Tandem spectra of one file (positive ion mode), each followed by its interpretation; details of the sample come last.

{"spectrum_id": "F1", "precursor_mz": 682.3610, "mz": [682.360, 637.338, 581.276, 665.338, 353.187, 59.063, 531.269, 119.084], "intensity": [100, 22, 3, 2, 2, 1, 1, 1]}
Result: Neutral losses: NH3 to 665.338, CH3NO to 637.338. Formula candidates: C42H49N3NaO4+, score 0.09. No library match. Elutes at 3.4 min.

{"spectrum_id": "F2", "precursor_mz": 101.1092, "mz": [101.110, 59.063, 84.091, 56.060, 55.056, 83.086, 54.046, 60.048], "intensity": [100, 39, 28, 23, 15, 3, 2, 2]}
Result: Neutral losses: C3H6 to 59.063. No formula scored well. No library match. Elutes at 3.4 min.

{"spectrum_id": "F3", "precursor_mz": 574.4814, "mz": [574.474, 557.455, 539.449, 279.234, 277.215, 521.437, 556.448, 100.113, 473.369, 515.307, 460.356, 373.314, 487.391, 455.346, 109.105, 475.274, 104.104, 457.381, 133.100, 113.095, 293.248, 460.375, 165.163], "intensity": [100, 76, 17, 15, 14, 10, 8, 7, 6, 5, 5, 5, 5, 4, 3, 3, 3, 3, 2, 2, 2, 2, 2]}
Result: Neutral losses: NH3 to 557.455. Formula candidates: C36H64NO4+, score 0.86. If C36H64NO4+: fragment formulas: 557.455 C36H61O4+, 539.449 C36H59O3+, 521.437 C36H57O2+, 277.215 C18H29O2+. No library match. Elutes at 3.4 min.

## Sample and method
Organism or sample type: Homo sapiens
Material: plasma
Treatment: rest
Clinical group: healthy control
Method: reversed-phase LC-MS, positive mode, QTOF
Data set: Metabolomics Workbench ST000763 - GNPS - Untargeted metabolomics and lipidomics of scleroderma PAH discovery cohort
